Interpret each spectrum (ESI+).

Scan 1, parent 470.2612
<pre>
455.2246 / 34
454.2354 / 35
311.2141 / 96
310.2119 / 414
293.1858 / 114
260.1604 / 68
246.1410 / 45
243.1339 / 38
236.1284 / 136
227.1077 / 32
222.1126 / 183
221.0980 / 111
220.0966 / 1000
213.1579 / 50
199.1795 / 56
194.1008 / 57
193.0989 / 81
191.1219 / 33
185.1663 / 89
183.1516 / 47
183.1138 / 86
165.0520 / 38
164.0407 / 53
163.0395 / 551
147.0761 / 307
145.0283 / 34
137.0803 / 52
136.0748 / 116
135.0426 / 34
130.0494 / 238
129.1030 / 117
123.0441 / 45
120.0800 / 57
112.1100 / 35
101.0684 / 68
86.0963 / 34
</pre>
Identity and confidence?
Best ion formula, uncertain: C26H36N3O5+. This spectrum alone may not be enough to confirm it. It comes off at 4.3 min.

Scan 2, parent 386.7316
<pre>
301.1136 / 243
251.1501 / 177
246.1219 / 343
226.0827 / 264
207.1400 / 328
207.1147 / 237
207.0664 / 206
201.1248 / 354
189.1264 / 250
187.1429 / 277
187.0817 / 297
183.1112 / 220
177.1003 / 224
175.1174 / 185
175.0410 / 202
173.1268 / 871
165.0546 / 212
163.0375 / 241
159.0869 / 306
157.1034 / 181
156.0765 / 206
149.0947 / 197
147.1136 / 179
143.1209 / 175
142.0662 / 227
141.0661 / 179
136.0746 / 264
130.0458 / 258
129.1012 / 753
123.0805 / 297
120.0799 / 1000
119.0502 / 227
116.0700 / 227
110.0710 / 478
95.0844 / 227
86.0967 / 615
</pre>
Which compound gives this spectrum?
By mass alone: 142.0662 C10H8N+, 116.0700 C5H10NO2+, 86.0967 C5H12N+. It comes off at 4.3 min.

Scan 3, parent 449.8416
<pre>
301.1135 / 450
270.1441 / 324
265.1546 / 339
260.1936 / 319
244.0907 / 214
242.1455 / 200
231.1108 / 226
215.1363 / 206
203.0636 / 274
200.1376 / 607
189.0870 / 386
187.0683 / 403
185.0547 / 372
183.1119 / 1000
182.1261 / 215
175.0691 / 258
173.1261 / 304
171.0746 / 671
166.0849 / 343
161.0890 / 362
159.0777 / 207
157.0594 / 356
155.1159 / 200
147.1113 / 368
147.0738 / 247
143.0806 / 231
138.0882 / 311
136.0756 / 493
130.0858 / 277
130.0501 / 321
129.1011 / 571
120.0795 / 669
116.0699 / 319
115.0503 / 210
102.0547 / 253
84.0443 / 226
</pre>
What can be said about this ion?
By mass alone: 130.0501 C5H8NO3+, 116.0699 C5H10NO2+, 102.0547 C4H8NO2+, 84.0443 C4H6NO+. It comes off at 4.4 min.

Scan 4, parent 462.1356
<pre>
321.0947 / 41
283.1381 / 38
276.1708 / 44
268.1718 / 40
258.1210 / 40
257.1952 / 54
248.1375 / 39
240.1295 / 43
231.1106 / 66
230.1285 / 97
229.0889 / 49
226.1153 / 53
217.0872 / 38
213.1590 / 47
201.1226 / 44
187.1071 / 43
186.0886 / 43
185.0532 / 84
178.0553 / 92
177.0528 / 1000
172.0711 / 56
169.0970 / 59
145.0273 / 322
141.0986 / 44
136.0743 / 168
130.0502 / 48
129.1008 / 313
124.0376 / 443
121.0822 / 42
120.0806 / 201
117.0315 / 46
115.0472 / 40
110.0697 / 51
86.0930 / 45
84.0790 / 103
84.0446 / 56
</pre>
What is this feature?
Best ion formula, uncertain: C22H24NO10+. A better scan would help confirm this. It comes off at 4.4 min.

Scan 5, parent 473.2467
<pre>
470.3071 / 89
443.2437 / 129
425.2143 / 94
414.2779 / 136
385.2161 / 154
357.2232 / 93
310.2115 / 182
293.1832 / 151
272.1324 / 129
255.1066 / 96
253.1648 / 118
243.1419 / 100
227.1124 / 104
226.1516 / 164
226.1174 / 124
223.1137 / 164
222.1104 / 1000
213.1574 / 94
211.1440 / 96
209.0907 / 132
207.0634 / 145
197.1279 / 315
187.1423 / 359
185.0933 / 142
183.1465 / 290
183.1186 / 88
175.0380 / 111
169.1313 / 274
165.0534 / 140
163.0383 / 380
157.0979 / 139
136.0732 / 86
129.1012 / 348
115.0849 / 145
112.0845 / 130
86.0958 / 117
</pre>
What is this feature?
Precursor loses C6H12O6 to 293.1832. By mass alone: 86.0958 C5H12N+. It comes off at 4.4 min.

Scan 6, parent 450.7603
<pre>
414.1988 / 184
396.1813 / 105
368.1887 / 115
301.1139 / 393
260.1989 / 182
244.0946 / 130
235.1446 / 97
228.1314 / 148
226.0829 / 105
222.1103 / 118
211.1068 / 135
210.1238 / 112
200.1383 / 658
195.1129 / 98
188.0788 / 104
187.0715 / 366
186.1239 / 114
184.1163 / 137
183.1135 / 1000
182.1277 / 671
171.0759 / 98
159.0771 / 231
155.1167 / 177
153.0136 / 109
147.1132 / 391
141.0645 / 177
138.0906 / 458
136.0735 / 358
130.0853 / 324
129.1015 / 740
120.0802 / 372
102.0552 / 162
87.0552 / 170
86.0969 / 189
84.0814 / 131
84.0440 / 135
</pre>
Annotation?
By mass alone: 102.0552 C4H8NO2+, 87.0552 C3H7N2O+, 86.0969 C5H12N+, 84.0814 C5H10N+. It comes off at 4.4 min.

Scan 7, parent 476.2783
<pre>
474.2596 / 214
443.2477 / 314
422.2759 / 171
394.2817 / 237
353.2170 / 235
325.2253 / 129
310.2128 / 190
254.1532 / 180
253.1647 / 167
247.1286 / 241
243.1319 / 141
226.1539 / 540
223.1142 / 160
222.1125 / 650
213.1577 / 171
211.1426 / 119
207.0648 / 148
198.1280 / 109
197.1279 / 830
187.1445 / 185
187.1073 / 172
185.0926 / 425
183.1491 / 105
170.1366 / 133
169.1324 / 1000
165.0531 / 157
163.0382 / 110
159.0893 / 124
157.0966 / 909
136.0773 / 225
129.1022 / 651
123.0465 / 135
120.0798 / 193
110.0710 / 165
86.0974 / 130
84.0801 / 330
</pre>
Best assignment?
By mass alone: 86.0974 C5H12N+, 84.0801 C5H10N+. Formula candidates: C22H42N3O6S+ 0.08. It comes off at 4.4 min.

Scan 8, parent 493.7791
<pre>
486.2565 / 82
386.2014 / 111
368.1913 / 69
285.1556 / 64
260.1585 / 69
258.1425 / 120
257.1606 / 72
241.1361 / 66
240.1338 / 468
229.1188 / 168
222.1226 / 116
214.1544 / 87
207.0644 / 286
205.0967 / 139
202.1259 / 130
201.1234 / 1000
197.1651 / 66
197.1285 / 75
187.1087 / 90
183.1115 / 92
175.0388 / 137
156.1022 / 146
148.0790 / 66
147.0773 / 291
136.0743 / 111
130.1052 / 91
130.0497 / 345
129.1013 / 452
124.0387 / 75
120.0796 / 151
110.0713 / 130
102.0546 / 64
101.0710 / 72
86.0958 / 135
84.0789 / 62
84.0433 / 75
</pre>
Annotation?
By mass alone: 130.0497 C5H8NO3+, 102.0546 C4H8NO2+, 101.0710 C4H9N2O+, 86.0958 C5H12N+. It comes off at 4.4 min.

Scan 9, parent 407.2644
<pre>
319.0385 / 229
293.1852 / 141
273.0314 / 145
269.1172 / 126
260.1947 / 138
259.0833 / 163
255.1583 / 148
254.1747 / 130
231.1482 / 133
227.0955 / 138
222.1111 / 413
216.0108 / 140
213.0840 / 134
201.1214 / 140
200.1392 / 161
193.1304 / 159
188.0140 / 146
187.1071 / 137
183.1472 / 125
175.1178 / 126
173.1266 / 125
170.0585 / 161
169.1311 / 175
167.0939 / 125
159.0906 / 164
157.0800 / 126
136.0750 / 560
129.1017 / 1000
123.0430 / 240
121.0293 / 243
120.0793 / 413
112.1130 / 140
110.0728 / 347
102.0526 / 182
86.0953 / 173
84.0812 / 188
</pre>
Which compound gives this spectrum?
[M+H]+ of C21H34N4O4; a weak lead is isoleucylphenylalanyllysine, CCC(C)C(N)C(=O)NC(Cc1ccccc1)C(=O)NC(CCCCN)C(=O)O or something close to it. Likely class: Polypeptides. A better scan would help confirm this. It comes off at 4.4 min.

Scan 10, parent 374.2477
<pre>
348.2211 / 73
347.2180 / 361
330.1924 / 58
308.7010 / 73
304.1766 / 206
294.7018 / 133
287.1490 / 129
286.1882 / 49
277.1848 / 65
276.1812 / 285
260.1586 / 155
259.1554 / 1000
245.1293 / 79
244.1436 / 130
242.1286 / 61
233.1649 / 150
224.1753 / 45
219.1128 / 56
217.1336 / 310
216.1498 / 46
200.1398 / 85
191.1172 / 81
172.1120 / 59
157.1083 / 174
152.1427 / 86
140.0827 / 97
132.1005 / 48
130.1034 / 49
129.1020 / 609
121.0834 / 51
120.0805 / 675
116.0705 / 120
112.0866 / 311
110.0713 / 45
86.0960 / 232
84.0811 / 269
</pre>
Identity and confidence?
By mass alone: 172.1120 C12H14N+, 116.0705 C5H10NO2+, 86.0960 C5H12N+, 84.0811 C5H10N+. It comes off at 4.5 min.

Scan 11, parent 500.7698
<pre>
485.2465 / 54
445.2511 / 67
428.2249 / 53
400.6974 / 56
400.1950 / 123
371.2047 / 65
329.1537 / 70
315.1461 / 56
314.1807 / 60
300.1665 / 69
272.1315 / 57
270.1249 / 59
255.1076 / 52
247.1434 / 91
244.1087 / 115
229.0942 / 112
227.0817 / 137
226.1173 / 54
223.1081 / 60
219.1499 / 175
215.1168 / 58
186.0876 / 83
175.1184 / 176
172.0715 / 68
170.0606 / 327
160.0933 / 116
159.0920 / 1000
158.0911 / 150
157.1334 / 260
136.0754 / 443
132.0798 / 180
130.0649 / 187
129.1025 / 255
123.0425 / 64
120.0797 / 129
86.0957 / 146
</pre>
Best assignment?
By mass alone: 130.0649 C9H8N+, 86.0957 C5H12N+. It comes off at 4.5 min.

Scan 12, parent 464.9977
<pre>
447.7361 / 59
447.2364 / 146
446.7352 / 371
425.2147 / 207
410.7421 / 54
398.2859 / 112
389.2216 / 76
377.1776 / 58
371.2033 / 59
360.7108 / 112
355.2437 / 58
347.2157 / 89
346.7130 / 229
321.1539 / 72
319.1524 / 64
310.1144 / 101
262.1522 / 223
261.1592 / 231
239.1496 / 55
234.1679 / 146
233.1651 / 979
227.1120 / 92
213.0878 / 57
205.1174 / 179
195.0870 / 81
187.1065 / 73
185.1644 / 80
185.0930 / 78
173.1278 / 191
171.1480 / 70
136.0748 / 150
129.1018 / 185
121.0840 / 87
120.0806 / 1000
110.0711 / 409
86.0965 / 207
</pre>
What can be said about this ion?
By mass alone: 86.0965 C5H12N+. It comes off at 4.5 min.

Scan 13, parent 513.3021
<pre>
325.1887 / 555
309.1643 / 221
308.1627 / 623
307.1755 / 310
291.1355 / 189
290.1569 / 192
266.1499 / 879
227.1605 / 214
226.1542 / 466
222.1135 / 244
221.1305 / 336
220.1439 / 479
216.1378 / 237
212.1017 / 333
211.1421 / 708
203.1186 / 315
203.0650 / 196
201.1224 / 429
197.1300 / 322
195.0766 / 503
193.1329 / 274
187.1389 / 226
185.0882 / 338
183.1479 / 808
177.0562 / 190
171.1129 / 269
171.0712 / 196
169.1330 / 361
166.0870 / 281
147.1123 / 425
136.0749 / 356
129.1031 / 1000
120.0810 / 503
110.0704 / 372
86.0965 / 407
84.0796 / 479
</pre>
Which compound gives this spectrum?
Ion C23H41N6O7+, likely [M+H]+ of C23H40N6O7; structure open. A better scan would help confirm this. It comes off at 4.5 min.

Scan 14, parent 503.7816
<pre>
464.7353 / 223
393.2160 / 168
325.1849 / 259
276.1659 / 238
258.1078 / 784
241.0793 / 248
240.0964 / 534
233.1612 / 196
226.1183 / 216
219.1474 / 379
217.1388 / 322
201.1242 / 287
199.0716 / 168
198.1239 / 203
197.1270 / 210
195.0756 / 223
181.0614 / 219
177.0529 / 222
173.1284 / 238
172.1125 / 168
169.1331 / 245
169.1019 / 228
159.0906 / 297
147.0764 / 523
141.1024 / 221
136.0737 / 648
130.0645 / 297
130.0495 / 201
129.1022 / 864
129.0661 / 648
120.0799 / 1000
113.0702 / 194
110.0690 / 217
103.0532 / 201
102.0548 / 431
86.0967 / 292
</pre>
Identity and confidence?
By mass alone: 172.1125 C12H14N+, 169.1019 C13H13+, 102.0548 C4H8NO2+, 86.0967 C5H12N+. It comes off at 4.5 min.

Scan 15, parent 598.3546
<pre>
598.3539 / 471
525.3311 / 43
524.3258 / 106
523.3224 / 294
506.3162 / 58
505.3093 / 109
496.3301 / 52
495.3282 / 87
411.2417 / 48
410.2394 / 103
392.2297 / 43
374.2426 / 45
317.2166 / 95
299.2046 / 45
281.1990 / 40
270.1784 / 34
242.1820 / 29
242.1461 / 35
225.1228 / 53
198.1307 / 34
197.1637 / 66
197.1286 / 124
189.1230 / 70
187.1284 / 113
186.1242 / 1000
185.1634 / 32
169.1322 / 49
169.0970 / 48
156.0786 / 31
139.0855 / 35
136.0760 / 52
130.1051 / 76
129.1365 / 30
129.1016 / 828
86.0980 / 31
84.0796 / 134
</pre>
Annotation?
Precursor loses C2H5NO2 to 523.3224. Ion C27H48N7O8+, likely [M+H]+ of C27H47N7O8; structure open. Likely class: Polypeptides. It comes off at 4.5 min.

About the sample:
Organism or sample type: Solanum tuberosum
MS platform: maXis Impact
Treatment: Baked
Material: potato tuber
Strain: Atlantic
Flesh color: White
Method: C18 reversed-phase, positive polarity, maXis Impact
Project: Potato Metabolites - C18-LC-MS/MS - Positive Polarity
Tags: Potato metabolites
